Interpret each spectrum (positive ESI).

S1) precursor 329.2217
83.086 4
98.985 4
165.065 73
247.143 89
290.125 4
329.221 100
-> Tentative composition C20H29N2O2+. A better scan would help confirm this. (p = 0.68). Eluted at 59.7 min.
Possible structures for C20H28N2O2 [M+H]+ (probability): 1-N,4-N-dicyclohexylbenzene-1,4-dicarboxamide, O=C(NC1CCCCC1)c1ccc(C(=O)NC2CCCCC2)cc1: 8%; 4-N,4-N-dicyclohexylbenzene-1,4-dicarboxamide, NC(=O)c1ccc(C(=O)N(C2CCCCC2)C2CCCCC2)cc1: 6%; not listed: 86%
Fragment ions: 83.086 C6H11+; 165.065 C8H9N2O2+; 247.143 C14H19N2O2+ loss of C6H10; 329.221 C20H29N2O2+ (precursor)

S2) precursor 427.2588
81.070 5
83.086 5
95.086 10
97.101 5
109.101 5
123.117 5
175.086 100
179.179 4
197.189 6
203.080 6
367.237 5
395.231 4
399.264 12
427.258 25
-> C25H35N2O4+; most likely C25H34N2O4 as [M+H]+. No structure assigned. A better scan would help confirm this. (p = 0.82). Eluted at 56.5 min.
Fragment ions: 81.070 C6H9+; 83.086 C6H11+; 95.086 C7H11+; 97.101 C7H13+; 109.101 C8H13+; 123.117 C9H15+; 175.086 C10H11N2O+; 179.179 C13H23+; 197.189 C13H25O+; 203.080 C11H11N2O2+; 367.237 C23H31N2O2+ loss of C2H4O2; 395.231 C24H31N2O3+ loss of CH4O; 399.264 C24H35N2O3+ loss of CO; 427.258 C25H35N2O4+ (precursor)

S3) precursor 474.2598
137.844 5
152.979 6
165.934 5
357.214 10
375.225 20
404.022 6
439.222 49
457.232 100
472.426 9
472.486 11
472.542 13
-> Tentative composition C25H36N3O6+. (p = 0.64). Eluted at 55.2 min.
Fragment ions: 375.225 C21H31N2O4+ loss of C4H5NO2; 439.222 C25H31N2O5+ loss of H2O + NH3; 457.232 C25H33N2O6+ loss of NH3

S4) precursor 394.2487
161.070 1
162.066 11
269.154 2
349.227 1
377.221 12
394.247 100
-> Tentative composition C24H32N3O2+. A better scan would help confirm this. (p = 0.86). Eluted at 51.7 min.
Fragment ions: 161.070 C9H9N2O+; 162.066 C8H8N3O+; 269.154 C18H21O2+; 349.227 C23H29N2O+ loss of CH3NO; 377.221 C24H29N2O2+ loss of NH3; 394.247 C24H32N3O2+ (precursor)

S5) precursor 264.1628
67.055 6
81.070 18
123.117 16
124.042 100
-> C12H26NO3S+; most likely C12H25NO3S as [M+H]+. No structure assigned. (p = 0.85). Eluted at 47.7 min.
Fragment ions: 67.055 C5H7+; 81.070 C6H9+; 123.117 C9H15+; 124.042 C3H10NO2S+

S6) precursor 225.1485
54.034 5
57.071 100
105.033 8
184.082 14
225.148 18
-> Ion formula C13H21O3+; adduct and structure open. A better scan would help confirm this. (p = 0.97). Eluted at 55.5 min.
Fragment ions: 57.071 C4H9+; 105.033 C7H5O+; 225.148 C13H21O3+ (precursor)

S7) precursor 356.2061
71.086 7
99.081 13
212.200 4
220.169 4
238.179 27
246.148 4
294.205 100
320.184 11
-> C18H30NO6+; most likely C18H29NO6 as [M+H]+. No structure assigned. (p = 0.78). Eluted at 62.2 min.
Fragment ions: 71.086 C5H11+; 99.081 C6H11O+; 212.200 C13H26NO+; 220.169 C14H22NO+; 238.179 C14H24NO2+; 246.148 C15H20NO2+; 294.205 C17H28NO3+ loss of CH2O3; 320.184 C18H26NO4+ loss of 2 H2O

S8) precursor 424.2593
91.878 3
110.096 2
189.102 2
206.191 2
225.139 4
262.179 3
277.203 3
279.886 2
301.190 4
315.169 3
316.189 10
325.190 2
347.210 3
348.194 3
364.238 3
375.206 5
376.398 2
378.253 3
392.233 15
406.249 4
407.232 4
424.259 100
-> Tentative composition C25H34N3O3+. A better scan would help confirm this. (p = 0.81). Eluted at 53.7 min.
Fragment ions: 110.096 C7H12N+; 189.102 C11H13N2O+; 206.191 C14H24N+; 225.139 C15H17N2+; 262.179 C16H24NO2+; 277.203 C17H27NO2+•; 301.190 C18H25N2O2+; 315.169 C18H23N2O3+; 316.189 C19H26NO3+; 325.190 C20H25N2O2+ loss of C5H9NO; 347.210 C23H27N2O+ loss of C2H7NO2; 348.194 C23H26NO2+ loss of C2H8N2O; 364.238 C23H30N3O+ loss of C2H4O2; 375.206 C24H27N2O2+ loss of CH7NO; 378.253 C24H32N3O+ loss of CH2O2; 392.233 C24H30N3O2+ loss of CH4O; 406.249 C25H32N3O2+ loss of H2O; 407.232 C25H31N2O3+ loss of NH3; 424.259 C25H34N3O3+ (precursor)

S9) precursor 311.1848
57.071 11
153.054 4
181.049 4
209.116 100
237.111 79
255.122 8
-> C17H27O5+; most likely C17H26O5 as [M+H]+. No structure assigned. (p = 0.83). Eluted at 57.2 min.
Fragment ions: 57.071 C4H9+; 153.054 C8H9O3+; 181.049 C9H9O4+; 209.116 C12H17O3+; 237.111 C13H17O4+ loss of C4H10O; 255.122 C13H19O5+ loss of C4H8

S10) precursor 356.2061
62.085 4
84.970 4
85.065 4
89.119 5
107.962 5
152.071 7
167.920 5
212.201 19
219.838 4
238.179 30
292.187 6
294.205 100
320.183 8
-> C18H30NO6+; most likely C18H29NO6 as [M+H]+. No structure assigned. (p = 0.78). Eluted at 60.9 min.
Fragment ions: 85.065 C5H9O+; 152.071 C8H10NO2+; 212.201 C13H26NO+; 238.179 C14H24NO2+; 294.205 C17H28NO3+ loss of CH2O3; 320.183 C18H26NO4+ loss of 2 H2O

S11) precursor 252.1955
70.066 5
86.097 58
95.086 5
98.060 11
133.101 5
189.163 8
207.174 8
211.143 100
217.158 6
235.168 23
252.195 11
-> Ion formula C15H26NO2+; adduct and structure open. Eluted at 54.7 min.

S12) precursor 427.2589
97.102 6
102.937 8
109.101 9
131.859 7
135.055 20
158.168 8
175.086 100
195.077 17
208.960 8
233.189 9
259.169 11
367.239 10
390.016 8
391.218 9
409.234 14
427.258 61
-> C25H35N2O4+; most likely C25H34N2O4 as [M+H]+. No structure assigned. A better scan would help confirm this. (p = 0.72). Eluted at 55.2 min.
Possible structures for C25H34N2O4 [M+H]+ (probability): CCCCCCCCCCCC1=C(O)C(=O)C=C(Nc2ccc(NC(C)=O)cc2)C1=O: 29%; not listed: 71%
Fragment ions: 97.102 C7H13+; 109.101 C8H13+; 135.055 C7H7N2O+; 175.086 C10H11N2O+; 195.077 C9H11N2O3+; 233.189 C16H25O+; 259.169 C17H23O2+; 367.239 C23H31N2O2+ loss of C2H4O2; 427.258 C25H35N2O4+ (precursor)

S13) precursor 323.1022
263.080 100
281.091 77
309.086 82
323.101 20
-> [M+H]+ of C18H14N2O4; best candidate, uncertain: COC(=O)c1cc2c([nH]c3ccccc32)c(-c2ccc(CO)o2)n1. (p = 0.64). Eluted at 49.1 min.
Possible structures for C18H14N2O4 [M+H]+ (probability): COC(=O)c1cc2c([nH]c3ccccc32)c(-c2ccc(CO)o2)n1: 64%; not listed: 36%
Fragment ions: 263.080 C16H11N2O2+ loss of C2H4O2; 281.091 C16H13N2O3+ loss of C2H2O; 309.086 C17H13N2O4+ loss of CH2; 323.101 C18H15N2O4+ (precursor)

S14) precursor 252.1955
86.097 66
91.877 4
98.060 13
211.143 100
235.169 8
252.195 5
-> Ion formula C15H26NO2+; adduct and structure open. Some main peaks are unassigned, so the spectrum may be mixed. Eluted at 60.3 min.

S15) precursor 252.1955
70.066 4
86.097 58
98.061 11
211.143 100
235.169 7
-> Ion formula C15H26NO2+; adduct and structure open. Some main peaks are unassigned, so the spectrum may be mixed. Eluted at 61.2 min.

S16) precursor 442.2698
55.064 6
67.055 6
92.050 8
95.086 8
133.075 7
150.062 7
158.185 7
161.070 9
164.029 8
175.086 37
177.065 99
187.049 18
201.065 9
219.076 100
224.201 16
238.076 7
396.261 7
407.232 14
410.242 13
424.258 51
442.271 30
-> Tentative composition C25H36N3O4+. (p = 0.81). Eluted at 56.9 min.
Fragment ions: 67.055 C5H7+; 92.050 C6H6N+; 95.086 C7H11+; 133.075 C8H9N2+; 161.070 C9H9N2O+; 175.086 C10H11N2O+; 177.065 C9H9N2O2+; 187.049 C10H7N2O2+; 201.065 C11H9N2O2+; 219.076 C11H11N2O3+; 224.201 C14H26NO+; 407.232 C25H31N2O3+ loss of H2O + NH3; 410.242 C24H32N3O3+ loss of CH4O; 424.258 C25H34N3O3+ loss of H2O; 442.271 C25H36N3O4+ (precursor)

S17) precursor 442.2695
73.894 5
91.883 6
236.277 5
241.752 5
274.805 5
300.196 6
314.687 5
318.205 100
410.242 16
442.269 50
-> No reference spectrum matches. Formula candidates: C25H36N3O4+, score 0.13. Mass differences fit CH4O to 410.242. Eluted at 57.7 min.

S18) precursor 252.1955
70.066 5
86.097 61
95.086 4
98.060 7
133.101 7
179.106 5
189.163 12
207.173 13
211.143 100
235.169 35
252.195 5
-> Ion formula C15H26NO2+; adduct and structure open. (p = 1.00). Eluted at 52.9 min.
Fragment ions: 70.066 C4H8N+; 86.097 C5H12N+; 95.086 C7H11+; 98.060 C5H8NO+; 133.101 C10H13+; 179.106 C11H15O2+ loss of C4H11N; 189.163 C14H21+ loss of CH5NO2; 207.173 C14H23O+ loss of CH3NO; 235.169 C15H23O2+ loss of NH3; 252.195 C15H26NO2+ (precursor)

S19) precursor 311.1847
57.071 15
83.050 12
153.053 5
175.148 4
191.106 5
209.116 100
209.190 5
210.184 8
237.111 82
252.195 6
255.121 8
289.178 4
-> C17H27O5+; most likely C17H26O5 as [M+H]+. No structure assigned. (p = 0.80). Eluted at 57.8 min.
Fragment ions: 57.071 C4H9+; 83.050 C5H7O+; 153.053 C8H9O3+; 175.148 C13H19+; 191.106 C12H15O2+; 209.116 C12H17O3+; 209.190 C14H25O+; 237.111 C13H17O4+ loss of C4H10O; 255.121 C13H19O5+ loss of C4H8

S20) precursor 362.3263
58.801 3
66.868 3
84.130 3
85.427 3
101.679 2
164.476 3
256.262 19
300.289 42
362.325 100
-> C20H44NO4+; most likely C20H43NO4 as [M+H]+. No structure assigned. Class: Organonitrogen compounds. (p = 0.87). Eluted at 50.1 min.
Possible structures for C20H43NO4 [M+H]+ (probability): CCCCCCCCCCCCN(CCOCCO)CCOCCO: 36%; not listed: 64%
Fragment ions: 256.262 C16H34NO+; 300.289 C18H38NO2+ loss of C2H6O2; 362.325 C20H44NO4+ (precursor)

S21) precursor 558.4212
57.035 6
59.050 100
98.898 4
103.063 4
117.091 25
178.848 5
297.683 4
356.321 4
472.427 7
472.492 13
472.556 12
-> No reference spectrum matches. Formula: undetermined. By mass alone: 117.091 C6H13O2+, 59.050 C3H7O+. Eluted at 57.6 min.

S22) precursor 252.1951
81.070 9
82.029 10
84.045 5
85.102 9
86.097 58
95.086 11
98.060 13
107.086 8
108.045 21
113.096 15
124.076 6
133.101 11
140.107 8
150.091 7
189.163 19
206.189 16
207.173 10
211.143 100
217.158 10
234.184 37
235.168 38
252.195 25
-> Ion formula C15H26NO2+; adduct and structure open. (p = 1.00). Eluted at 56.1 min.
Fragment ions: 81.070 C6H9+; 82.029 C4H4NO+; 84.045 C4H6NO+; 85.102 C6H13+; 86.097 C5H12N+; 95.086 C7H11+; 98.060 C5H8NO+; 107.086 C8H11+; 108.045 C6H6NO+; 113.096 C7H13O+; 124.076 C7H10NO+; 133.101 C10H13+; 140.107 C8H14NO+; 150.091 C9H12NO+; 189.163 C14H21+ loss of CH5NO2; 206.189 C14H24N+ loss of CH2O2; 207.173 C14H23O+ loss of CH3NO; 217.158 C15H21O+ loss of H2O + NH3; 234.184 C15H24NO+ loss of H2O; 235.168 C15H23O2+ loss of NH3; 252.195 C15H26NO2+ (precursor)

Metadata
Organism: Streptomyces coelicolor
Acquired on: Diones UltiMate 3000
Preparation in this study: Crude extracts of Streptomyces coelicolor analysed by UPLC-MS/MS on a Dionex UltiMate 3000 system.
Title: Streptomyces data August 2019
